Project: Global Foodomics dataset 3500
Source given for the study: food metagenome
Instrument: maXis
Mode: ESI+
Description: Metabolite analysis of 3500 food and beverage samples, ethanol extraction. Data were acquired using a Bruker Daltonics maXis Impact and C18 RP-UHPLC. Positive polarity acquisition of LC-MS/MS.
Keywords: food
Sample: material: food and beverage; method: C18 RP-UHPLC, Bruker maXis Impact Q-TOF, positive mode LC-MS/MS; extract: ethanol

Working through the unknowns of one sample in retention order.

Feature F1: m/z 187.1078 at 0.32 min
142.1225 : 4666; 140.1068 : 378; 124.1125 : 1176; 122.0967 : 511; 117.0732 : 359; 116.9723 : 303; 116.0703 : 10000 (C5H10NO2+ loss of C3H5NO); 114.1296 : 362; 113.9625 : 319; 109.0902 : 289; 84.0812 : 1312 (C5H10N+); 72.0812 : 410 (C4H10N+); 71.0712 : 624; 70.0651 : 8618 (C4H8N+)
Identity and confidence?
Tentatively Alanyl-proline, CC(N)C(=O)N1CCCC1C(=O)O or a related isomer (C8H14N2O3, [M+H]+). Class: Carboxylic acids and derivatives. Confidence 0.51.
Possible structures for C8H14N2O3 [M+H]+ (probability): Alanyl-proline, CC(N)C(=O)N1CCCC1C(=O)O: 51%; other: 49%

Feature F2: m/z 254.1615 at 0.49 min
254.1606 : 868 (C11H20N5O2+ precursor); 206.1172 : 707; 196.1163 : 748; 195.1128 : 10000 (C10H15N2O2+ loss of CH5N3); 167.1175 : 2603 (C9H15N2O+ loss of C2H5N3O); 136.0731 : 533; 135.0683 : 3186 (C8H9NO+•); 125.0708 : 1245 (C6H9N2O+); 123.0438 : 979 (C7H7O2+); 119.0498 : 424 (C8H7O+); 114.0908 : 760 (C6H12NO+); 98.0597 : 1112 (C5H8NO+); 95.0496 : 422 (C6H7O+); 70.0653 : 494 (C4H8N+)
Which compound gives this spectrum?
Tentatively Verpacamide A, NC(N)=NCCCC1NC(=O)C2CCCN2C1=O or a related isomer (C11H19N5O2, [M+H]+). Class: Carboxylic acids and derivatives. Confidence 0.64.
Possible structures for C11H19N5O2 [M+H]+ (probability): Verpacamide A, NC(N)=NCCCC1NC(=O)C2CCCN2C1=O: 64%; other: 36%

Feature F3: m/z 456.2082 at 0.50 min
420.1849 : 3257 (C18H30NO10+ loss of 2 H2O); 402.1762 : 2998 (C18H28NO9+ loss of 3 H2O); 318.1550 : 2074 (C14H24NO7+); 300.1462 : 2432; 277.1483 : 1726; 276.1443 : 10000 (C12H22NO6+); 259.1357 : 1624; 258.1336 : 5996 (C12H20NO5+); 231.1434 : 1661; 230.1404 : 7422; 212.1296 : 2032; 210.1130 : 5410 (C11H16NO3+); 174.0754 : 2734 (C7H12NO4+); 156.0757 : 3086
What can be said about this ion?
Likely formula C18H33NO12 ([M+H]+, ion C18H34NO12+). Confidence 0.70.

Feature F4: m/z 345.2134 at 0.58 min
246.1449 : 2778 (C10H20N3O4+ loss of C5H9NO); 229.1175 : 2249 (C10H17N2O4+); 213.1583 : 1072; 186.1682 : 963; 185.1647 : 9883 (C10H21N2O+); 157.1687 : 407; 133.0604 : 8984 (C4H9N2O3+); 120.0802 : 356; 116.0353 : 522; 87.0975 : 465; 87.0550 : 351; 86.0964 : 10000 (C5H12N+); 74.0244 : 419 (C2H4NO2+); 72.0808 : 3867 (C4H10N+)
What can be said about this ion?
Likely formula C15H28N4O5 ([M+H]+, ion C15H29N4O5+). Class: Polypeptides. Confidence 0.99.
Possible structures for C15H28N4O5 [M+H]+ (probability): Val-Leu-Asn, CC(C)CC(NC(=O)C(N)C(C)C)C(=O)NC(CC(N)=O)C(=O)O: 21%; Val-Ile-Asn, CCC(C)C(NC(=O)C(N)C(C)C)C(=O)NC(CC(N)=O)C(=O)O: 8%; other: 71%

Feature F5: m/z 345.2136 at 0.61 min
246.1445 : 2396 (C10H20N3O4+ loss of C5H9NO); 229.1192 : 2454 (C10H17N2O4+); 213.1588 : 1055 (C11H21N2O2+); 186.1678 : 974; 185.1649 : 9185 (C10H21N2O+); 183.1117 : 287; 134.0650 : 382; 133.0607 : 8838 (C4H9N2O3+); 120.0818 : 378; 116.0341 : 429 (C4H6NO3+); 87.0995 : 490; 87.0538 : 468; 86.0967 : 10000 (C5H12N+); 72.0808 : 4482 (C4H10N+)
Annotation?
Likely formula C15H28N4O5 ([M+H]+, ion C15H29N4O5+). Confidence 1.00.
Possible structures for C15H28N4O5 [M+H]+ (probability): Val-Leu-Asn, CC(C)CC(NC(=O)C(N)C(C)C)C(=O)NC(CC(N)=O)C(=O)O: 21%; Val-Ile-Asn, CCC(C)C(NC(=O)C(N)C(C)C)C(=O)NC(CC(N)=O)C(=O)O: 8%; other: 71%

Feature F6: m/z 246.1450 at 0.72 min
212.0919 : 1393; 187.1075 : 1052 (C8H15N2O3+ loss of C2H5NO); 166.0854 : 4539 (C9H12NO2+ loss of CH8N2O2); 155.1174 : 456 (C8H15N2O+ loss of C2H5NO3); 142.1051 : 626; 141.1024 : 10000 (C7H13N2O+); 138.0910 : 441 (C8H12NO+); 124.0403 : 1489; 113.1076 : 4863 (C6H13N2+); 111.0262 : 451; 110.0240 : 5879 (C5H4NO2+); 98.0235 : 1031 (C4H4NO2+); 87.0553 : 1122 (C3H7N2O+); 86.0968 : 1611 (C5H12N+)
Annotation?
Tentatively Asn-Leu, CC(C)CC(NC(=O)C(N)CC(N)=O)C(=O)O or a related isomer (C10H19N3O4, [M+H]+). Confidence 0.65.
Possible structures for C10H19N3O4 [M+H]+ (probability): Asn-Leu, CC(C)CC(NC(=O)C(N)CC(N)=O)C(=O)O: 65%; Asparaginyl-Isoleucine, CCC(C)C(NC(=O)C(N)CC(N)=O)C(=O)O: 4%; other: 31%

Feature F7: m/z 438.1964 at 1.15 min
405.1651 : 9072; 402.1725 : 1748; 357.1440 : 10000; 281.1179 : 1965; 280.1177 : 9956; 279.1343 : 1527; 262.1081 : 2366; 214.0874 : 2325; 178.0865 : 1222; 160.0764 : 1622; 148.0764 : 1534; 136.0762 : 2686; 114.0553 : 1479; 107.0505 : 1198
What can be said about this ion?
Fragments with one fitting formula: 136.0762 C8H10NO+, 114.0553 C5H8NO2+. Often a marker: 136.0762 (tyrosine immonium); isomers are possible. No formula scored well. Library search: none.

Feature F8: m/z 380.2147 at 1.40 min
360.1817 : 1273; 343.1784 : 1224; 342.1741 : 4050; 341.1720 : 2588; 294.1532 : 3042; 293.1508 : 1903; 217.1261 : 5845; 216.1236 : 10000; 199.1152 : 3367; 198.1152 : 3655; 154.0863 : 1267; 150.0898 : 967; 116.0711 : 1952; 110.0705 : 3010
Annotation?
Fragments with one fitting formula: 154.0863 C8H12NO2+, 116.0711 C5H10NO2+, 110.0705 C5H8N3+. Often a marker: 110.0705 (histidine immonium); isomers are possible. No formula scored well. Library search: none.

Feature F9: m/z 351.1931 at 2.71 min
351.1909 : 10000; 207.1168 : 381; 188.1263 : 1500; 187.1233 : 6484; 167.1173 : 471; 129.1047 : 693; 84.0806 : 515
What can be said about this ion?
Fragments with one fitting formula: 84.0806 C5H10N+. No formula scored well. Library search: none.

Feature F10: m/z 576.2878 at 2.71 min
287.1573 : 574; 279.1347 : 872 (C14H19N2O4+); 269.1494 : 1537 (C13H21N2O4+); 251.1405 : 781; 245.1309 : 1416; 244.1295 : 10000 (C10H18N3O4+); 227.1028 : 518 (C10H15N2O4+); 221.1287 : 600 (C12H17N2O2+); 174.0764 : 514; 147.0787 : 1489 (C8H9N3+•)
What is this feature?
Best ion formula, uncertain: C24H42N5O11+. Confidence 0.83.

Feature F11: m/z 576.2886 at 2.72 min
492.2416 : 491; 297.1460 : 641; 287.1581 : 761; 279.1342 : 527 (C14H19N2O4+); 269.1500 : 989 (C13H21N2O4+); 251.1388 : 719 (C13H19N2O3+); 245.1326 : 1776; 244.1297 : 10000 (C10H18N3O4+); 227.1054 : 641; 221.1262 : 986; 204.1369 : 358; 174.0755 : 813 (C7H12NO4+); 147.0764 : 2196 (C5H11N2O3+); 120.0796 : 475
What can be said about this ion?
Likely formula C24H41N5O11 ([M+H]+, ion C24H42N5O11+). Confidence 0.73.

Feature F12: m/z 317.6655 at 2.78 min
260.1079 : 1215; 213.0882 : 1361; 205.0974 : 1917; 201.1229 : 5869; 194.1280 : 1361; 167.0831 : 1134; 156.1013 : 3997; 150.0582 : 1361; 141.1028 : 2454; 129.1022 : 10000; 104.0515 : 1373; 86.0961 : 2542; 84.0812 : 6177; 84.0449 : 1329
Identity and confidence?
Fragments with one fitting formula: 86.0961 C5H12N+, 84.0812 C5H10N+, 84.0449 C4H6NO+. Often a marker: 86.0961 (leucine or isoleucine immonium), 84.0812 (lysine or pipecolate immonium); isomers are possible. No formula scored well. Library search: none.

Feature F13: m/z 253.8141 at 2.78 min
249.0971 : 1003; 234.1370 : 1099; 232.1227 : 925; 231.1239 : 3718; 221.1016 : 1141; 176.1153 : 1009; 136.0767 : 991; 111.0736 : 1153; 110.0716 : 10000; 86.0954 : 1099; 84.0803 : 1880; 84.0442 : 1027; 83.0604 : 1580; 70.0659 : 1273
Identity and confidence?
No formula scored well. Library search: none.

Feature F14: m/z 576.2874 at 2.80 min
492.2432 : 329; 297.1463 : 303; 287.1641 : 488 (C18H23O3+); 279.1347 : 663 (C14H19N2O4+); 269.1489 : 1544 (C13H21N2O4+); 251.1383 : 646 (C13H19N2O3+); 249.1243 : 272; 245.1326 : 1449; 244.1295 : 10000 (C10H18N3O4+); 227.1029 : 678 (C10H15N2O4+); 221.1277 : 834 (C12H17N2O2+); 204.1347 : 281; 174.0749 : 497; 147.0755 : 1526 (C5H11N2O3+)
Annotation?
Likely formula C24H41N5O11 ([M+H]+, ion C24H42N5O11+). Confidence 0.73.

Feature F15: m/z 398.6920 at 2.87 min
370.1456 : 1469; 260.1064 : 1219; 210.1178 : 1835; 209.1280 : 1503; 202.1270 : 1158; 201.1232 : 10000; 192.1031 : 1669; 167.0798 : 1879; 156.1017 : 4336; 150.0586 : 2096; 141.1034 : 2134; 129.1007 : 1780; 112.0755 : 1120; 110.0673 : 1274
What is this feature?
Fragments with one fitting formula: 156.1017 C8H14NO2+, 112.0755 C6H10NO+. No formula scored well. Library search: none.
